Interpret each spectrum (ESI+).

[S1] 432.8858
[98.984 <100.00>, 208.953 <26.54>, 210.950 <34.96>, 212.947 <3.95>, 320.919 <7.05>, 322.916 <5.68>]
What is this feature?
Reads as inorganic or metal-containing ion. It comes off at 83.4 min.

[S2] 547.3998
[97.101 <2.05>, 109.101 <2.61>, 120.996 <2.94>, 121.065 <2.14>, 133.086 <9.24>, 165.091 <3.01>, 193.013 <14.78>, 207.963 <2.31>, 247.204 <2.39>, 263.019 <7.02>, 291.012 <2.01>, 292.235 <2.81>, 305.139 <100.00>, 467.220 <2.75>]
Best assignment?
Peaks explained: 305.139 C17H21O5+, 193.013 C9H5O5+. C33H55O6+; most likely C33H54O6 as [M+H]+. No structure assigned. It comes off at 82.0 min.
Chance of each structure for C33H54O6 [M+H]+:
  Tris(2-ethylhexyl)trimellitate, CCCCC(CC)COC(=O)c1ccc(C(=O)OCC(CC)CCCC)c(C(=O)OCC(CC)CCCC)c1: 0.25
  trioctyl benzene-1,2,4-tricarboxylate, CCCCCCCCOC(=O)c1ccc(C(=O)OCCCCCCCC)c(C(=O)OCCCCCCCC)c1: 0.19
  tris(6-methylheptyl) benzene-1,2,4-tricarboxylate, CC(C)CCCCCOC(=O)c1ccc(C(=O)OCCCCCC(C)C)c(C(=O)OCCCCCC(C)C)c1: 0.05
  none of these: 0.51

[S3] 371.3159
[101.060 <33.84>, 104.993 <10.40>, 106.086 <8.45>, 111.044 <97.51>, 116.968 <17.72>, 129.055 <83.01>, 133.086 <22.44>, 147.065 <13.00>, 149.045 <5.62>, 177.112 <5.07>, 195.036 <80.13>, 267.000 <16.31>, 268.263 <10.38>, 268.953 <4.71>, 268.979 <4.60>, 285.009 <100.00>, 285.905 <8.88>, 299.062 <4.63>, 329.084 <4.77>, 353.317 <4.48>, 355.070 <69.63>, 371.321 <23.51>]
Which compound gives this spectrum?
Fragment formulas: 129.055 C6H9O3+, 111.044 C6H7O2+. Composition C22H43O4+; not identified further. It comes off at 82.6 min.

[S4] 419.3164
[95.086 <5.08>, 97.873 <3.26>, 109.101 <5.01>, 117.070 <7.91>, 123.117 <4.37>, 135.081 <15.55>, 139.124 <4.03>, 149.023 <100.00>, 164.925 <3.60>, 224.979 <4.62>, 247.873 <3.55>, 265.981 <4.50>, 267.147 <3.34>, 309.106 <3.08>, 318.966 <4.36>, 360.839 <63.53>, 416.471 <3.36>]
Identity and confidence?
Peaks explained: 149.023 C8H5O3+, 135.081 C9H11O+, 117.070 C9H9+, 95.086 C7H11+. C26H43O4+; most likely C26H42O4 as [M+H]+. No structure assigned. It comes off at 83.7 min.
Chance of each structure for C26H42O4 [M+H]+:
  Diisononyl phthalate, CC(C)CCCCCCOC(=O)c1ccccc1C(=O)OCCCCCCC(C)C: 0.30
  Octyl decyl phthalate, CCCCCCCCCCOC(=O)c1ccccc1C(=O)OCCCCCCCC: 0.04
  none of these: 0.66

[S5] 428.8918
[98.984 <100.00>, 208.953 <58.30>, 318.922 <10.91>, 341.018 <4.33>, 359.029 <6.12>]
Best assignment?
Likely Tris(1,3-dichloro-2-propyl) phosphate, O=P(OC(CCl)CCl)(OC(CCl)CCl)OC(CCl)CCl or a close isomer (C9H15Cl6O4P, [M+H]+). It comes off at 82.1 min.
Chance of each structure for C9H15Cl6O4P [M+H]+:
  Tris(1,3-dichloro-2-propyl) phosphate, O=P(OC(CCl)CCl)(OC(CCl)CCl)OC(CCl)CCl: 0.40
  none of these: 0.60

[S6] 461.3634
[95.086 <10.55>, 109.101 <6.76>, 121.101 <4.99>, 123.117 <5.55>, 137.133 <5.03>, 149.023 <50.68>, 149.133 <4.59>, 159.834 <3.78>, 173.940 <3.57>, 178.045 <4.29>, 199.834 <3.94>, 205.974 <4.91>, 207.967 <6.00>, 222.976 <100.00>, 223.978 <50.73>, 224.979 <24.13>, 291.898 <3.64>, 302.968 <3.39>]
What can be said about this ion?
Low-mass fragments fit 137.133 C10H17+, 123.117 C9H15+, 109.101 C8H13+, 95.086 C7H11+. It comes off at 82.3 min.

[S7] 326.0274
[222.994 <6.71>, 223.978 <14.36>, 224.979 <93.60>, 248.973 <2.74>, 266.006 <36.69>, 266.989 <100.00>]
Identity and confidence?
Reads as inorganic or metal-containing ion. This scan alone may not settle the call. It comes off at 82.4 min.

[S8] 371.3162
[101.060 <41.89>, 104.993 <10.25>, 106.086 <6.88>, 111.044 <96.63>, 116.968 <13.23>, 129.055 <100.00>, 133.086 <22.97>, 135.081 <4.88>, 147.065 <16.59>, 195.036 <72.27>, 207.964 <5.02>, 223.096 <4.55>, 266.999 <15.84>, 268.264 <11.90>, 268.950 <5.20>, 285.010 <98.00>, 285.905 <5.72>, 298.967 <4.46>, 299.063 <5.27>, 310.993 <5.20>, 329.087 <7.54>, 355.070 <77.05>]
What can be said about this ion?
Main product ions: 129.055 C6H9O3+, 111.044 C6H7O2+, 101.060 C5H9O2+. [M+H]+ of C22H42O4; best candidate, uncertain: Di(2-ethylhexyl) adipate, CCCCC(CC)COC(=O)CCCCC(=O)OCC(CC)CCCC. It comes off at 83.8 min.

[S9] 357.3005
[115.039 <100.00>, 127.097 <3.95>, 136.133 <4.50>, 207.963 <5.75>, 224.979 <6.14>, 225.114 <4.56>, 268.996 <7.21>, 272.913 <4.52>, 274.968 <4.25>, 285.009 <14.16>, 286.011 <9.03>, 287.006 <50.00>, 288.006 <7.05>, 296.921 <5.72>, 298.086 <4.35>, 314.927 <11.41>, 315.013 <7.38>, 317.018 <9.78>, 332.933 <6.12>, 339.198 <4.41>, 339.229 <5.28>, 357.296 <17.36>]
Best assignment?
C21H41O4+; most likely C21H40O4 as [M+H]+. No structure assigned. It comes off at 83.4 min.
Chance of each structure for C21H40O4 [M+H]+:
  5-hexadecoxy-5-oxopentanoic acid, CCCCCCCCCCCCCCCCOC(=O)CCCC(=O)O: 0.13
  bis(2-ethylhexyl) pentanedioate, CCCCC(CC)COC(=O)CCCC(=O)OCC(CC)CCCC: 0.07
  none of these: 0.80

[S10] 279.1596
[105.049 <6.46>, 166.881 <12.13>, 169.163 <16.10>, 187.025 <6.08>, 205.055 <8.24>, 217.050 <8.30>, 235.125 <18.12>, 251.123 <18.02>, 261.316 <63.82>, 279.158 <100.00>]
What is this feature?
Composition C16H23O4+; not identified further. This scan alone may not settle the call. It comes off at 83.4 min.

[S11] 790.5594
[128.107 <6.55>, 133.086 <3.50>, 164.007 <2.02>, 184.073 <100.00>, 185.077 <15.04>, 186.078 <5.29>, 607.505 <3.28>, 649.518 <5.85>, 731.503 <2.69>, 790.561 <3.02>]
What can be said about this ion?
C42H81NO10P+; most likely C42H80NO10P as [M+H]+. No structure assigned. This scan alone may not settle the call. It comes off at 83.9 min.

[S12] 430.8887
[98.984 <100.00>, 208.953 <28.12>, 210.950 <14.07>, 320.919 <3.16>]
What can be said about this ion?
Reads as inorganic or metal-containing ion. It comes off at 82.5 min.

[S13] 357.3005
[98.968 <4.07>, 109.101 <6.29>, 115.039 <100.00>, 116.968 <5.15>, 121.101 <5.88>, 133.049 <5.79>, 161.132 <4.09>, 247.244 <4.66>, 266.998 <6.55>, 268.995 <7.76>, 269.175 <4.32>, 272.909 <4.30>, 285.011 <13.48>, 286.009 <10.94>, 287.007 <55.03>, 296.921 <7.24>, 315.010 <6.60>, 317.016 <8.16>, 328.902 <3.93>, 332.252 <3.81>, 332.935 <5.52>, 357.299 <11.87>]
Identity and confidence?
Peaks explained: 115.039 C5H7O3+, 109.101 C8H13+. C21H41O4+; most likely C21H40O4 as [M+H]+. No structure assigned. It comes off at 82.2 min.
Chance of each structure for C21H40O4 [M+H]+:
  5-hexadecoxy-5-oxopentanoic acid, CCCCCCCCCCCCCCCCOC(=O)CCCC(=O)O: 0.13
  bis(2-ethylhexyl) pentanedioate, CCCCC(CC)COC(=O)CCCC(=O)OCC(CC)CCCC: 0.07
  none of these: 0.80

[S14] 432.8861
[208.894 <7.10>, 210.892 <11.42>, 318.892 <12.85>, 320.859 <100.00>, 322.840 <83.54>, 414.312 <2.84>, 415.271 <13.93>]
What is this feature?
Reads as inorganic or metal-containing ion. This scan alone may not settle the call. It comes off at 82.3 min.

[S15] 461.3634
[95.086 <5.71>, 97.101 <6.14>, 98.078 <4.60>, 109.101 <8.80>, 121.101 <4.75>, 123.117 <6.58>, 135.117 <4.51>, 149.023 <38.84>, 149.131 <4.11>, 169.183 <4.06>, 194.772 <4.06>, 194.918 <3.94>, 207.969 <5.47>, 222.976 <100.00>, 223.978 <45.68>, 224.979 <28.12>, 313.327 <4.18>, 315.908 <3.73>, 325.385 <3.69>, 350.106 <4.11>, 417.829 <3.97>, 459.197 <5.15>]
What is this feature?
Low-mass fragments fit 123.117 C9H15+, 109.101 C8H13+, 97.101 C7H13+, 95.086 C7H11+. It comes off at 83.4 min.

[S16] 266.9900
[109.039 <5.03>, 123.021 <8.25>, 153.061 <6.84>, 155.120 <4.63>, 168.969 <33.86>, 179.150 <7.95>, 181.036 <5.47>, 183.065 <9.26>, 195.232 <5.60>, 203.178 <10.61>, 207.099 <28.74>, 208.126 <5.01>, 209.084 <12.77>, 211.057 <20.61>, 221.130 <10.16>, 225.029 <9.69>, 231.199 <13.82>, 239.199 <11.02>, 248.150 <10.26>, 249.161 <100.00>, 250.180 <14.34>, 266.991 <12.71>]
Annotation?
Reads as inorganic or metal-containing ion. This scan alone may not settle the call. It comes off at 83.6 min.

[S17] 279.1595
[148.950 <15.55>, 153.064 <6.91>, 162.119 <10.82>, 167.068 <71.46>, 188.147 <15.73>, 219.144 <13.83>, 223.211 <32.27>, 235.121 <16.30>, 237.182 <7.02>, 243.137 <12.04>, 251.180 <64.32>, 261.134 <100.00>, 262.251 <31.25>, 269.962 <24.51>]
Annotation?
Neutral losses: 2 H2O to 243.137. Composition C16H23O4+; not identified further. This scan alone may not settle the call. It comes off at 82.3 min.

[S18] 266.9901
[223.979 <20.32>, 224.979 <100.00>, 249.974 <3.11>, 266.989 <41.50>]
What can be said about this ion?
Reads as inorganic or metal-containing ion. It comes off at 82.6 min.

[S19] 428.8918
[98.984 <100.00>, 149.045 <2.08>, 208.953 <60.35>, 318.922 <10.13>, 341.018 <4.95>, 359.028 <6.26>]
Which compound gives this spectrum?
Likely Tris(1,3-dichloro-2-propyl) phosphate, O=P(OC(CCl)CCl)(OC(CCl)CCl)OC(CCl)CCl or a close isomer (C9H15Cl6O4P, [M+H]+). It comes off at 83.2 min.
Chance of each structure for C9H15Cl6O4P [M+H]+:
  Tris(1,3-dichloro-2-propyl) phosphate, O=P(OC(CCl)CCl)(OC(CCl)CCl)OC(CCl)CCl: 0.40
  none of these: 0.60

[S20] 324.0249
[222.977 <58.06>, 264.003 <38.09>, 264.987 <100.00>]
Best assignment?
Neutral losses: C2H4O2 to 264.003. Candidate ion formulas, none certain: C11H12NNaO7P+ (100% of fragment height); C6H16NO10P2+ (100% of fragment height). It comes off at 82.0 min.

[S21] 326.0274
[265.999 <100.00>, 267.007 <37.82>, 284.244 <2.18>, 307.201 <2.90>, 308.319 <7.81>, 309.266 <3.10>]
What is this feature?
Reads as inorganic or metal-containing ion. This scan alone may not settle the call. It comes off at 83.6 min.

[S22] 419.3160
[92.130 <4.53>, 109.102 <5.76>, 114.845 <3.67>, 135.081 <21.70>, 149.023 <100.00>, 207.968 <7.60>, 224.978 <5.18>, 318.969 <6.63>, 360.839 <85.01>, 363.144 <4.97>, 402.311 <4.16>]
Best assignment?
Fragment formulas: 149.023 C8H5O3+, 135.081 C9H11O+. C26H43O4+; most likely C26H42O4 as [M+H]+. No structure assigned. It comes off at 82.5 min.
Chance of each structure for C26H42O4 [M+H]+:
  Diisononyl phthalate, CC(C)CCCCCCOC(=O)c1ccccc1C(=O)OCCCCCCC(C)C: 0.30
  Octyl decyl phthalate, CCCCCCCCCCOC(=O)c1ccccc1C(=O)OCCCCCCCC: 0.04
  none of these: 0.66

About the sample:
Organism: Homo sapiens
MS platform: LTQ Orbitrap Velos
Sample: strain: Calu-3; material: cultured lung cells, lipid extract; method: lipidomics LC-MS/MS, positive mode, C18 column, LTQ Orbitrap Velos; time: 24 h; extract: MPLEx chloroform/methanol, organic phase (lipids); treatment: mock infection
Dataset: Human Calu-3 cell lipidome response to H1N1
Keywords: omics, lipidomics, H7N9
